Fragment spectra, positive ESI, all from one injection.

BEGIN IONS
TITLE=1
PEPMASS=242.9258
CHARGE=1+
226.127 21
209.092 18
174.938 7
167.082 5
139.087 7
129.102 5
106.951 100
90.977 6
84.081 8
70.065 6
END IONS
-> Reads as inorganic or metal-containing ion. RT = 1.0 min

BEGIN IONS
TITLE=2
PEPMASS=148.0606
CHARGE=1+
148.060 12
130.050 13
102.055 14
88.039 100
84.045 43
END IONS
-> [M+H]+ of C5H9NO4; best candidate, uncertain: glutamic acid, NC(CCC(=O)O)C(=O)O. Likely class: Carboxylic acids and derivatives. RT = 1.0 min.
Candidates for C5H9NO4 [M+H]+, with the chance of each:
  glutamic acid, NC(CCC(=O)O)C(=O)O, p=0.51
  CC(N)(CC(=O)O)C(=O)O, p=0.08
  3-Aminopentanedioic acid, NC(CC(=O)O)CC(=O)O, p=0.07
  N-methyl-d-aspartic acid, CNC(CC(=O)O)C(=O)O, p=0.03
  something else, p=0.31
Annotated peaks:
  m/z 148.060 C5H10NO4+ precursor
  m/z 130.050 C5H8NO3+ (H2O lost)
  m/z 102.055 C4H8NO2+ (CH2O2 lost)
  m/z 88.039 C3H6NO2+ (C2H4O2 lost)
  m/z 84.045 C4H6NO+ (CH2O2 + H2O lost)

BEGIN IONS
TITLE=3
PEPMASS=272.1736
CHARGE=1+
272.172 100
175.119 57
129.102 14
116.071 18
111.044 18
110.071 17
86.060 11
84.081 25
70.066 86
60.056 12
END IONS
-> [M+H]+ of C11H21N5O3; probably Prolylarginine, N=C(N)NCCCC(NC(=O)C1CCCN1)C(=O)O or a near isomer. RT = 1.1 min.
Candidates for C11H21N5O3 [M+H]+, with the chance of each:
  NC(N)=NCCCC(N)C(=O)N1CCCC1C(=O)O, p=0.26
  Prolylarginine, N=C(N)NCCCC(NC(=O)C1CCCN1)C(=O)O, p=0.11
  something else, p=0.63
Annotated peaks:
  m/z 272.172 C11H22N5O3+ precursor
  m/z 175.119 C6H15N4O2+ (C5H7NO lost)
  m/z 129.102 C6H13N2O+
  m/z 116.071 C5H10NO2+
  m/z 111.044 C6H7O2+
  m/z 110.071 C5H8N3+
  m/z 86.060 C4H8NO+
  m/z 84.081 C5H10N+
  m/z 70.066 C4H8N+

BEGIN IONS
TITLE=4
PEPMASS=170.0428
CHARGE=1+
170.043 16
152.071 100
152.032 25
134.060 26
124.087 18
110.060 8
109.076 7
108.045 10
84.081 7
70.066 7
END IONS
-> The ion is C5H9NNaO4+. RT = 1.1 min

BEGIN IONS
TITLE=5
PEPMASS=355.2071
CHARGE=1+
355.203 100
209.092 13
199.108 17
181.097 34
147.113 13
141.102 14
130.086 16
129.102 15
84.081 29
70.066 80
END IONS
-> Fragments with one fitting formula: 147.113 C6H15N2O2+, 141.102 C7H13N2O+, 130.086 C6H12NO2+, 129.102 C6H13N2O+, 84.081 C5H10N+, 70.066 C4H8N+. Ranked ion formulas (unconfirmed): C14H31N2O8+, score 0.41; C15H35N2O3S2+, score 0.10. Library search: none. RT = 1.1 min

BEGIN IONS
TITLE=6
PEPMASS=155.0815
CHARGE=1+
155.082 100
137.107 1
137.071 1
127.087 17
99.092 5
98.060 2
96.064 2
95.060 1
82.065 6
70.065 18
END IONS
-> [M+H]+ of C7H10N2O2; probably Cyclo-prolylglycine, O=C1NCC(=O)N2CCCC12 or a near isomer. Likely class: Carboxylic acids and derivatives. RT = 1.1 min.
Candidates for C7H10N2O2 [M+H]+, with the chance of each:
  Cyclo-prolylglycine, O=C1NCC(=O)N2CCCC12, p=0.76
  something else, p=0.24
Annotated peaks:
  m/z 155.082 C7H11N2O2+ precursor
  m/z 137.071 C7H9N2O+ (H2O lost)
  m/z 127.087 C6H11N2O+ (CO lost)
  m/z 99.092 C5H11N2+ (C2O2 lost)
  m/z 98.060 C5H8NO+ (C2H3NO lost)
  m/z 95.060 C5H7N2+ (C2H4O2 lost)
  m/z 82.065 C5H8N+ (C2H3NO2 lost)
  m/z 70.065 C4H8N+ (C3H3NO2 lost)

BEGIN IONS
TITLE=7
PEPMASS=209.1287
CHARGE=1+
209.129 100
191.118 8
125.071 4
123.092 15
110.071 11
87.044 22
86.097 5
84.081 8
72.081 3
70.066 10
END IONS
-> The ion is C11H17N2O2+. A better scan would help confirm this. RT = 1.1 min.
Annotated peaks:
  m/z 209.129 C11H17N2O2+ precursor
  m/z 191.118 C11H15N2O+ (H2O lost)
  m/z 125.071 C6H9N2O+ (C5H8O lost)
  m/z 123.092 C7H11N2+ (C4H6O2 lost)
  m/z 87.044 C4H7O2+
  m/z 86.097 C5H12N+
  m/z 84.081 C5H10N+
  m/z 72.081 C4H10N+
  m/z 70.066 C4H8N+

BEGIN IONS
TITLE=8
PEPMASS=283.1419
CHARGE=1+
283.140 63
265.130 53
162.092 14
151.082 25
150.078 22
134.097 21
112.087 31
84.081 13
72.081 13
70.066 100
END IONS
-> C12H19N4O4+; most likely C12H18N4O4 as [M+H]+. No structure assigned. RT = 1.2 min.
Candidates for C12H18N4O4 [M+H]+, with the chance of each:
  N=C(N)NCCCC(C(=O)O)n1c(C=O)ccc1CO (in silico), p=0.13
  NC(N)=NCCCC(N=Cc1ccc(CO)o1)C(=O)O, p=0.09
  something else, p=0.78
Annotated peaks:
  m/z 283.140 C12H19N4O4+ precursor
  m/z 265.130 C12H17N4O3+ (H2O lost)
  m/z 162.092 C10H12NO+
  m/z 134.097 C9H12N+
  m/z 112.087 C5H10N3+
  m/z 84.081 C5H10N+
  m/z 72.081 C4H10N+
  m/z 70.066 C4H8N+

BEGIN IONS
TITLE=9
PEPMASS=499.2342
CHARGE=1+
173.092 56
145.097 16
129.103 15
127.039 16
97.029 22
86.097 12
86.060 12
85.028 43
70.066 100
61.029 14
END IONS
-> Fragments with one fitting formula: 173.092 C7H13N2O3+, 145.097 C6H13N2O2+, 129.103 C6H13N2O+, 127.039 C6H7O3+, 97.029 C5H5O2+, 86.097 C5H12N+, 86.060 C4H8NO+, 85.028 C4H5O2+, 70.066 C4H8N+, 61.029 C2H5O2+. Ranked ion formulas (unconfirmed): C29H31N4O4+, score 0.10. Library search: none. RT = 1.2 min

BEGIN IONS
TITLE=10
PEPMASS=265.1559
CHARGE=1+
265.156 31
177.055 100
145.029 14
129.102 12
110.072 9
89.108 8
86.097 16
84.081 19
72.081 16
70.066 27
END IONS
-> [M+H]+ of C14H20N2O3; best candidate, uncertain: Feruloylputrescine, COc1cc(C=CC(=O)NCCCCN)ccc1O. RT = 1.2 min.
Candidates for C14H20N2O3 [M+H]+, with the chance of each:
  Feruloylputrescine, COc1cc(C=CC(=O)NCCCCN)ccc1O, p=0.51
  COc1ccc(C=CC(=O)NCCCCN)cc1O, p=0.13
  something else, p=0.36
Annotated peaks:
  m/z 265.156 C14H21N2O3+ precursor
  m/z 177.055 C10H9O3+ (C4H12N2 lost)
  m/z 145.029 C9H5O2+
  m/z 129.102 C6H13N2O+
  m/z 89.108 C4H13N2+
  m/z 86.097 C5H12N+
  m/z 84.081 C5H10N+
  m/z 72.081 C4H10N+
  m/z 70.066 C4H8N+

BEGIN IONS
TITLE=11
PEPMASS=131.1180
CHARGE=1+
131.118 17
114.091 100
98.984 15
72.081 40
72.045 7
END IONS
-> [M+H]+ of C6H14N2O; best candidate, uncertain: N-acetylputrescine, CC(=O)NCCCCN. Likely class: Carboximidic acids and derivatives. RT = 1.3 min.
Candidates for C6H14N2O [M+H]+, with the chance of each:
  N-acetylputrescine, CC(=O)NCCCCN, p=0.67
  something else, p=0.33
Annotated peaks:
  m/z 131.118 C6H15N2O+ precursor
  m/z 114.091 C6H12NO+ (NH3 lost)
  m/z 72.081 C4H10N+ (C2H5NO lost)
  m/z 72.045 C3H6NO+ (C3H9N lost)

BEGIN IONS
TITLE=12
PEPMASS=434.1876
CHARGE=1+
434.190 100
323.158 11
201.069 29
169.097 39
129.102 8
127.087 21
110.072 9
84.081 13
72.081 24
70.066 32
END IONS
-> C17H32N5O4S2+; most likely C17H31N5O4S2 as [M+H]+. No structure assigned. Likely class: Carboxylic acids and derivatives. RT = 1.4 min.
Annotated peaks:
  m/z 434.190 C17H32N5O4S2+ precursor
  m/z 323.158 C12H27N4O2S2+
  m/z 169.097 C8H13N2O2+
  m/z 129.102 C6H13N2O+
  m/z 127.087 C6H11N2O+
  m/z 110.072 C5H8N3+
  m/z 84.081 C5H10N+
  m/z 72.081 C4H10N+
  m/z 70.066 C4H8N+

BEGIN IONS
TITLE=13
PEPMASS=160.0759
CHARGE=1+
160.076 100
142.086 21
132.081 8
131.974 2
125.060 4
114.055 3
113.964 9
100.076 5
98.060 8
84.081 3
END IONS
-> The ion is C10H10NO+. RT = 1.5 min

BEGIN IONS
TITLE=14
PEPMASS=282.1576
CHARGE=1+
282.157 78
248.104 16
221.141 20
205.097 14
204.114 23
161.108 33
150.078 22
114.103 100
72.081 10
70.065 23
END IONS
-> Fragments with one fitting formula: 161.108 C10H13N2+, 150.078 C6H8N5+, 114.103 C5H12N3+, 72.081 C4H10N+, 70.065 C4H8N+. Formula: undetermined. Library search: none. RT = 1.5 min

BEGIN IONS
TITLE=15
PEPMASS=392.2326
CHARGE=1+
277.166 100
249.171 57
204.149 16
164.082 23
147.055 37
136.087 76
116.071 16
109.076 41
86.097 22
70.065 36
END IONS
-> Fragments with one fitting formula: 136.087 C7H10N3+, 116.071 C5H10NO2+, 109.076 C6H9N2+, 86.097 C5H12N+, 70.065 C4H8N+. Formula: undetermined. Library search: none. RT = 1.5 min

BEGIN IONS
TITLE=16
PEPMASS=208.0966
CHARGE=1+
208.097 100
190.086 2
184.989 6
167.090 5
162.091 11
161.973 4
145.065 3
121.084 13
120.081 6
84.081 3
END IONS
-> The ion is C11H14NO3+. RT = 1.6 min

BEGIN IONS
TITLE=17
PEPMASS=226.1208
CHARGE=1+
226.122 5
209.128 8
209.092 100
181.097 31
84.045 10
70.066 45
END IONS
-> Fragments with one fitting formula: 84.045 C4H6NO+, 70.066 C4H8N+. Formula: undetermined. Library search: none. RT = 1.6 min

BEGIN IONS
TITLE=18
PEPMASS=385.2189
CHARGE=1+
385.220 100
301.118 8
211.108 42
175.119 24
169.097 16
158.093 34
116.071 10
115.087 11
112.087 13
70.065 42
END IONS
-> Tentative composition C16H29N6O5+. RT = 1.7 min.
Annotated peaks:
  m/z 385.220 C16H29N6O5+ precursor
  m/z 211.108 C10H15N2O3+
  m/z 175.119 C6H15N4O2+
  m/z 169.097 C8H13N2O2+
  m/z 158.093 C6H12N3O2+
  m/z 116.071 C5H10NO2+
  m/z 115.087 C5H11N2O+
  m/z 112.087 C5H10N3+
  m/z 70.065 C4H8N+

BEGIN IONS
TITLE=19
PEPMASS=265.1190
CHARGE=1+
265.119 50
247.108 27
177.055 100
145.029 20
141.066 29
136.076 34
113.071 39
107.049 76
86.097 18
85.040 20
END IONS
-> [M+H]+ of C13H16N2O4; a weak lead is CC(O)C1NC(=O)C(Cc2ccc(O)cc2)NC1=O or something close to it. Likely class: Carboxylic acids and derivatives. RT = 1.8 min.
Candidates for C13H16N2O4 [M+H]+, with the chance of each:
  CC(O)C1NC(=O)C(Cc2ccc(O)cc2)NC1=O, p=0.68
  something else, p=0.32
Annotated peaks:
  m/z 265.119 C13H17N2O4+ precursor
  m/z 247.108 C13H15N2O3+ (H2O lost)
  m/z 177.055 C10H9O3+ (C3H8N2O lost)
  m/z 145.029 C9H5O2+
  m/z 141.066 C6H9N2O2+
  m/z 136.076 C8H10NO+
  m/z 113.071 C5H9N2O+
  m/z 107.049 C7H7O+
  m/z 86.097 C5H12N+
  m/z 85.040 C3H5N2O+

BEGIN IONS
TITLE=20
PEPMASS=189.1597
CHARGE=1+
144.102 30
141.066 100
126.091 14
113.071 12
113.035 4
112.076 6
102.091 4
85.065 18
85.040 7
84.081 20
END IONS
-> Tentative composition C9H21N2O2+. The call may need more than this one scan. Much of the strong signal is not assigned to this ion. RT = 1.9 min

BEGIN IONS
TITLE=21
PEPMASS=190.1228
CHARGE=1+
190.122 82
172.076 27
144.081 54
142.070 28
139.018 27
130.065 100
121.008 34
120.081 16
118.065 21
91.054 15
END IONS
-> C12H16NO+; most likely C12H15NO as [M+H]+. No structure assigned. RT = 2.0 min.
Candidates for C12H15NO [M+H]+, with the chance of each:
  3-(1H-indol-3-yl)butan-1-ol, CC(CCO)c1c[nH]c2ccccc12, p=0.07
  4-(Ethoxymethyl)-2-methyl-1H-indole, CCOCc1cccc2[nH]c(C)cc12, p=0.07
  4-(1H-indol-3-yl)butan-1-ol, OCCCCc1c[nH]c2ccccc12, p=0.03
  something else, p=0.83
Annotated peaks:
  m/z 190.122 C12H16NO+ precursor
  m/z 144.081 C10H10N+ (C2H6O lost)
  m/z 130.065 C9H8N+ (C3H8O lost)
  m/z 120.081 C8H10N+ (C4H6O lost)
  m/z 118.065 C8H8N+ (C4H8O lost)
  m/z 91.054 C7H7+ (C5H9NO lost)

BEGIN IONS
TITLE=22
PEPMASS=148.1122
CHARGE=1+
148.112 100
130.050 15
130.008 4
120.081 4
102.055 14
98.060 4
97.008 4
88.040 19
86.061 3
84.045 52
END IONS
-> The ion is C10H14N+. May be an in-source fragment. RT = 2.1 min

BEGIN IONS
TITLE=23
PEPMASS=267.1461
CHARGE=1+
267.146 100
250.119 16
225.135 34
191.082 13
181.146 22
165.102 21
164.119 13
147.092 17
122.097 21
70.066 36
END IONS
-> Losses from the precursor: NH3 to 250.119, C2H2O to 225.135, C3H2O3 to 181.146. Ranked ion formulas (unconfirmed): C12H19N4O3+, score 0.88. Top candidate: [M+H]+ of C12H18N4O3. If C12H19N4O3+: main product ions: 250.119 C12H16N3O3+, 225.135 C10H17N4O2+, 191.082 C10H11N2O2+, 181.146 C9H17N4+, 165.102 C9H13N2O+, 164.119 C9H14N3+, 147.092 C9H11N2+, 122.097 C8H12N+, 70.066 C4H8N+. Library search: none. RT = 2.2 min

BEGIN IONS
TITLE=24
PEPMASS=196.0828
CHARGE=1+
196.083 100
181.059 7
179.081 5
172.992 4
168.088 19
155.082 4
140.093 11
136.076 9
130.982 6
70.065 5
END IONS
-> Losses from the precursor: CO to 168.088. Fragments with one fitting formula: 168.088 C6H10N5O+, 155.082 C7H11N2O2+, 140.093 C5H10N5+, 136.076 C8H10NO+. Formula: undetermined. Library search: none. RT = 2.4 min

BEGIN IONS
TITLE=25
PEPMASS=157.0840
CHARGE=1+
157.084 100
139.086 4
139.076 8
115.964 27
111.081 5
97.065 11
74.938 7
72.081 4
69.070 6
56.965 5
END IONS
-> Formula: undetermined. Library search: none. RT = 2.5 min

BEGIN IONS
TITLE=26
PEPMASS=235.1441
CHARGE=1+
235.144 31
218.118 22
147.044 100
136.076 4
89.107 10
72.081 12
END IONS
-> Likely Coumaroyl putrescin, NCCCCNC(=O)C=Cc1ccc(O)cc1 (C13H18N2O2, [M+H]+). RT = 2.6 min.
Candidates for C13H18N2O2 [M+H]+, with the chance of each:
  Coumaroyl putrescin, NCCCCNC(=O)C=Cc1ccc(O)cc1, p=0.89
  something else, p=0.11
Annotated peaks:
  m/z 235.144 C13H19N2O2+ precursor
  m/z 218.118 C13H16NO2+ (NH3 lost)
  m/z 147.044 C9H7O2+ coumaroyl acylium
  m/z 136.076 C8H10NO+ (C5H9NO lost)
  m/z 89.107 C4H13N2+ (*NCCCCN)
  m/z 72.081 C4H10N+ (*CCCCN)

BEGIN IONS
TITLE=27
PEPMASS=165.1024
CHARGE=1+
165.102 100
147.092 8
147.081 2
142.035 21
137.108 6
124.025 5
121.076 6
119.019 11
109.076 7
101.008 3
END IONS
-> Tentative composition C9H13N2O+. RT = 2.7 min

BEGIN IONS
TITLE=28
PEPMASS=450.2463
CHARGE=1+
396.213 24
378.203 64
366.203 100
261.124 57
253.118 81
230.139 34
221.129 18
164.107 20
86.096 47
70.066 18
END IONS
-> Probably not a sample metabolite as such: magnesium adduct ion, MgC18H39N4O5Cl+. RT = 3.3 min

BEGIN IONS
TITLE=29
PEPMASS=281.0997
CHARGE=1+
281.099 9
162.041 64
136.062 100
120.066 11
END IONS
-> [M+H]+ of C10H12N6O4; best candidate, uncertain: 3-hydroxy-2-(7H-purin-6-ylcarbamoylamino)butanoic acid, CC(O)C(NC(=O)Nc1ncnc2nc[nH]c12)C(=O)O. RT = 3.4 min.
Candidates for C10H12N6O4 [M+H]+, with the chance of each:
  3-hydroxy-2-(7H-purin-6-ylcarbamoylamino)butanoic acid, CC(O)C(NC(=O)Nc1ncnc2nc[nH]c12)C(=O)O, p=0.66
  something else, p=0.34
Annotated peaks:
  m/z 281.099 C10H13N6O4+ precursor
  m/z 162.041 C6H4N5O+
  m/z 136.062 C5H6N5+
  m/z 120.066 C4H10NO3+

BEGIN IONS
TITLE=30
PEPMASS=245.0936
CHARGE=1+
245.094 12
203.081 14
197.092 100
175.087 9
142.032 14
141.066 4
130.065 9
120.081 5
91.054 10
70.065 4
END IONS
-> The ion is C13H13N2O3+. May be an in-source fragment. RT = 3.4 min

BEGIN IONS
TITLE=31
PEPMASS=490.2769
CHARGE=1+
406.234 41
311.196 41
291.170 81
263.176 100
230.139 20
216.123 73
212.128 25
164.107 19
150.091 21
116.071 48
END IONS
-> Fragments with one fitting formula: 164.107 C10H14NO+, 150.091 C9H12NO+, 116.071 C5H10NO2+. Formula: undetermined. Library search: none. RT = 3.4 min

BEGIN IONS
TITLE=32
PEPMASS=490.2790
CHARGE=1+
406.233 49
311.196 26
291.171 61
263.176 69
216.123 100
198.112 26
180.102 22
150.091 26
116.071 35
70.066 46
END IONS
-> Fragments with one fitting formula: 150.091 C9H12NO+, 116.071 C5H10NO2+, 70.066 C4H8N+. Formula: undetermined. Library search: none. RT = 3.8 min

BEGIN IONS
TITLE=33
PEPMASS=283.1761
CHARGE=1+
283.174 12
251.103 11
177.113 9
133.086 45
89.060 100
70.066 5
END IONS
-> Likely Hexaethylene glycol, OCCOCCOCCOCCOCCOCCO (C12H26O7, [M+H]+). Likely class: Organooxygen compounds. RT = 3.8 min.
Candidates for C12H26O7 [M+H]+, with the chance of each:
  Hexaethylene glycol, OCCOCCOCCOCCOCCOCCO, p=0.81
  something else, p=0.19
Annotated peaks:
  m/z 283.174 C12H27O7+ precursor
  m/z 177.113 C8H17O4+ (*CCOCCOCCOCCO)
  m/z 133.086 C6H13O3+ (*CCOCCOCCO)
  m/z 89.060 C4H9O2+ (*CCOCCO)

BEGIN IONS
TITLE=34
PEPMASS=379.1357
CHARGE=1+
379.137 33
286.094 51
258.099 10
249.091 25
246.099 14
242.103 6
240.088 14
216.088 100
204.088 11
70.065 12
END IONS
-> C15H19N6O6+; most likely C15H18N6O6 as [M+H]+. No structure assigned. RT = 4.1 min.
Candidates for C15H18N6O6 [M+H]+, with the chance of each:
  COC(=O)NC(C(=O)O)C(O)Cc1c(C)nc2n(C)c3nc[nH]c3c(=O)n12 (in silico), p=0.22
  something else, p=0.78
Annotated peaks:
  m/z 379.137 C15H19N6O6+ precursor
  m/z 286.094 C13H12N5O3+ (C2H7NO3 lost)
  m/z 246.099 C11H12N5O2+
  m/z 240.088 C12H10N5O+
  m/z 216.088 C10H10N5O+
  m/z 204.088 C9H10N5O+
  m/z 70.065 C4H8N+

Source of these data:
Source: Bacteroides thetaiotaomicron
Instrument: Q Exactive
Preparation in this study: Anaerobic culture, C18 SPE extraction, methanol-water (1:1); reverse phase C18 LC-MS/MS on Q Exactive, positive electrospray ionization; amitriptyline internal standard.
Strain: VPI-5482
Extract: C18 SPE, methanol-water (1:1)
Treatment: Fries extract
Time: 72 h
Medium: PSB
Method: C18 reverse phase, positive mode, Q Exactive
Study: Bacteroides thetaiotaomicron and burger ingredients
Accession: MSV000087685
